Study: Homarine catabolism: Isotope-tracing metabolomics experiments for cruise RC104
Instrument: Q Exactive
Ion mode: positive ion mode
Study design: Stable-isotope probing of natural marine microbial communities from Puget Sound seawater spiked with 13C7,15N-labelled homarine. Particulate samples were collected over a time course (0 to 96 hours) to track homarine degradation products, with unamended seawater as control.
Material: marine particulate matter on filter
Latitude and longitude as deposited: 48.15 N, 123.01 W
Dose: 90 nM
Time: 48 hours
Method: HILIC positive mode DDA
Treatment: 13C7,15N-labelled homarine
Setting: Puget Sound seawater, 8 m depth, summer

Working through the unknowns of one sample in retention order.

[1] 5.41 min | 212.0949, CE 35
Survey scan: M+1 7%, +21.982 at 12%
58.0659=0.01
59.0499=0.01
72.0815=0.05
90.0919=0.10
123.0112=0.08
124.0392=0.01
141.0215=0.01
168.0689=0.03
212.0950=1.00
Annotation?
Ion formula C7H18NO4S+; adduct and structure open. Likely class: Organic sulfonic acids and derivatives. Confidence 1.00.
Candidates for C7H17NO4S [M+H]+, with the chance of each: C[N+](C)(CCO)CCCS(=O)(=O)[O-] 30%; something else 70%
Annotated peaks: 212.0950 C7H18NO4S+ (precursor); 168.0689 C5H14NO3S+ (loss of C2H4O); 141.0215 C3H9O4S+ (loss of C4H9N); 123.0112 C3H7O3S+ (loss of C4H11NO); 90.0919 C4H12NO+ (loss of C3H6O3S); 72.0815 C4H10N+ (loss of C3H8O4S); 59.0499 C3H7O+ (loss of C4H11NO3S); 58.0659 C3H8N+ (loss of C4H10O4S)

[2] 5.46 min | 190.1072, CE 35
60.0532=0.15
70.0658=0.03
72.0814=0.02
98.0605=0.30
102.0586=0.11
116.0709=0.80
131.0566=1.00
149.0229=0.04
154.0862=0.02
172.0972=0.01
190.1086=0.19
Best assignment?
Ion formula probably C8H16NO4+. The call may need more than this one scan. The spectrum may be mixed.

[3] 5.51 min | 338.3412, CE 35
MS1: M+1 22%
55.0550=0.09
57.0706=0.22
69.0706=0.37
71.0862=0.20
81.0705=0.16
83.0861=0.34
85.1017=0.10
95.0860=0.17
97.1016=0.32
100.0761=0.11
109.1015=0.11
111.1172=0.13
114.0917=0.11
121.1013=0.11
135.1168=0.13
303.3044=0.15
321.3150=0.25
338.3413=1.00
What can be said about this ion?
Likely the lipid FA 22:1 amide (C22H43NO, [M+H]+). Confidence 0.85.
Annotated peaks: 338.3413 C22H44NO+ (precursor); 135.1168 C10H15+; 121.1013 C9H13+; 114.0917 C6H12NO+; 111.1172 C8H15+; 109.1015 C8H13+; 100.0761 C5H10NO+; 97.1016 C7H13+; 95.0860 C7H11+; 85.1017 C6H13+; 83.0861 C6H11+; 81.0705 C6H9+; 71.0862 C5H11+; 69.0706 C5H9+; 57.0706 C4H9+; 55.0550 C4H7+

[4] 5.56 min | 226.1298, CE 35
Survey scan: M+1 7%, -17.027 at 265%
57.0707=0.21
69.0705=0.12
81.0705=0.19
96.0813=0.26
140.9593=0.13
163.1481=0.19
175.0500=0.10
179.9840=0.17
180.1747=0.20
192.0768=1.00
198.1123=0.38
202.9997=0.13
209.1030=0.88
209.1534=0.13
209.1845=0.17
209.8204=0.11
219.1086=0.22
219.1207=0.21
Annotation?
Ion formula C9H16N5O2+; adduct and structure open. Another ion of the same compound would help confirm this.

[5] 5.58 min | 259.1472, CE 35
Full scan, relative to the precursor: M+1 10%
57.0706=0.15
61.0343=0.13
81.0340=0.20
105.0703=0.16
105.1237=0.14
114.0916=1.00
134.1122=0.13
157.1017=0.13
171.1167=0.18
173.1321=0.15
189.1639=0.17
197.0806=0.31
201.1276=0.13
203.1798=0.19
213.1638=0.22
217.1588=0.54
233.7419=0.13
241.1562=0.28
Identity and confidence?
Fragments with one fitting formula: 157.1017 C12H13+, 114.0916 C6H12NO+, 105.0703 C8H9+, 81.0340 C5H5O+.

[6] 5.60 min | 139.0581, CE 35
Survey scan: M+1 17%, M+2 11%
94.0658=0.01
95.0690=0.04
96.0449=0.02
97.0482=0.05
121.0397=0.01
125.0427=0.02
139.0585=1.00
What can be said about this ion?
Losses from the precursor: C2H2O to 97.0482, CO2 to 95.0690.

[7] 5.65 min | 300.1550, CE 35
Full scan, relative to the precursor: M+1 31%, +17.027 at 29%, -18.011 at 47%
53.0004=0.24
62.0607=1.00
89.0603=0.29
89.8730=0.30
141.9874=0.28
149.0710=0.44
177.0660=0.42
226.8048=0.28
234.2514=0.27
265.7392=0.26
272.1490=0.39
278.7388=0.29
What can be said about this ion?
Ion formula probably C13H22N3O5+. Another ion of the same compound would help confirm this.

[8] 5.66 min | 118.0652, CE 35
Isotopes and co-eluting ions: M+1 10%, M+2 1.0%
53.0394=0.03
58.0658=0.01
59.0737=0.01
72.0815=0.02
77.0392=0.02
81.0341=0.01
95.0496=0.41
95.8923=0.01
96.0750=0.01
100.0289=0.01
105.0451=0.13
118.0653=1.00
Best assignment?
Ion formula probably C8H8N+.

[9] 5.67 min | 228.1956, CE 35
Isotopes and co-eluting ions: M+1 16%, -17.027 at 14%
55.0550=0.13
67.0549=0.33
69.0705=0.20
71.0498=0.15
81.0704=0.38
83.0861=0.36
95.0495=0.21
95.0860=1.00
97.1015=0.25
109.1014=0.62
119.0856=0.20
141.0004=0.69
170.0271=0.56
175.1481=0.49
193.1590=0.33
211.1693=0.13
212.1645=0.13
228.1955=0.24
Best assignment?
Likely formula C13H25NO2 ([M+H]+, ion C13H26NO2+). Confidence 0.73.
Candidates for C13H25NO2 [M+H]+, with the chance of each: 13-aminotridec-8-enoic acid, NCCCCC=CCCCCCCC(=O)O 33%; something else 67%
Annotated peaks: 228.1955 C13H26NO2+ (precursor); 212.1645 C12H22NO2+ (loss of CH4); 211.1693 C13H23O2+ (loss of NH3); 193.1590 C13H21O+ (loss of H2O + NH3); 175.1481 C13H19+ (loss of 2 H2O + NH3); 119.0856 C9H11+ (loss of C4H15NO2); 109.1014 C8H13+ (loss of C5H13NO2); 97.1015 C7H13+ (loss of C6H13NO2); 95.0860 C7H11+ (loss of C6H15NO2); 95.0495 C6H7O+ (loss of C7H19NO); 83.0861 C6H11+ (loss of C7H15NO2); 81.0704 C6H9+ (loss of C7H17NO2); 71.0498 C4H7O+ (loss of C9H19NO); 69.0705 C5H9+ (loss of C8H17NO2); 67.0549 C5H7+ (loss of C8H19NO2); 55.0550 C4H7+ (loss of C9H19NO2)

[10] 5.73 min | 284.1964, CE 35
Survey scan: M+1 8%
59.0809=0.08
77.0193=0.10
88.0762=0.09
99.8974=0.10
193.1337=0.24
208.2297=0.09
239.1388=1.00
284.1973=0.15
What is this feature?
Ion formula probably C14H26N3O3+. A better scan would help confirm this. Confidence 0.84.
Annotated peaks: 284.1973 C14H26N3O3+ (precursor); 239.1388 C12H19N2O3+ (loss of C2H7N); 193.1337 C11H17N2O+ (loss of C3H9NO2); 88.0762 C4H10NO+ (loss of C10H16N2O2)

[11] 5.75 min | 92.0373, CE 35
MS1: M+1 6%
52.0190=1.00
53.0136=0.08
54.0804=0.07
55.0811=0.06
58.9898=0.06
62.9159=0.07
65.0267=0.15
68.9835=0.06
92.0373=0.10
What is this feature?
Losses from the precursor: HCN to 65.0267. Fragments with one fitting formula: 53.0136 C2HN2+.

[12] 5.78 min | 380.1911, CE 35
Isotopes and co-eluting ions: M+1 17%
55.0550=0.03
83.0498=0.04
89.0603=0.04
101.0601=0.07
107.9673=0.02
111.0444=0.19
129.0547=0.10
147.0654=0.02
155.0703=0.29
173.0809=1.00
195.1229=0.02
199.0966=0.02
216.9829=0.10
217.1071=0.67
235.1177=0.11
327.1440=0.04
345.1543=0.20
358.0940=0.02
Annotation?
[M+NH4]+ of C16H26O9; best candidate, uncertain: O=C(O)CCCCC(=O)OCCOCCOC(=O)CCCCC(=O)O. Likely class: Carboxylic acids and derivatives. Confidence 0.55.
Candidates for C16H26O9 [M+NH4]+, with the chance of each: O=C(O)CCCCC(=O)OCCOCCOC(=O)CCCCC(=O)O 55%; something else 45%
Annotated peaks: 345.1543 C16H25O8+ (loss of H2O + NH3); 235.1177 C10H19O6+ (loss of C6H11NO3); 217.1071 C10H17O5+ (loss of C6H13NO4); 173.0809 C8H13O4+; 155.0703 C8H11O3+; 129.0547 C6H9O3+; 111.0444 C6H7O2+; 101.0601 C5H9O2+; 83.0498 C5H7O+

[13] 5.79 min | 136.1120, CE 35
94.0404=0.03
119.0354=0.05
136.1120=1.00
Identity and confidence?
Ion formula probably C9H14N+. The spectrum may be mixed.

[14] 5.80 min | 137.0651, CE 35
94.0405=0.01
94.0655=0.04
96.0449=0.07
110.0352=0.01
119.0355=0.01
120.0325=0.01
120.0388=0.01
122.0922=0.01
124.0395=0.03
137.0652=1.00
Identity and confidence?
Ion formula C5H6N5+; adduct and structure open. What was isolated is the M+1 isotope of that ion. The spectrum may be mixed.

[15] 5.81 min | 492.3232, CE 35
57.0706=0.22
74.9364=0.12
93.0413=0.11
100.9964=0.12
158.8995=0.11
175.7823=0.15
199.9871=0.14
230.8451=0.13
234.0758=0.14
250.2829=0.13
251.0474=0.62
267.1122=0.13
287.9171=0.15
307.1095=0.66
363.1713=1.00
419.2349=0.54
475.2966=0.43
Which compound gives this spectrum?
Likely formula C28H43O4P ([M+NH4]+, ion C28H47NO4P+).
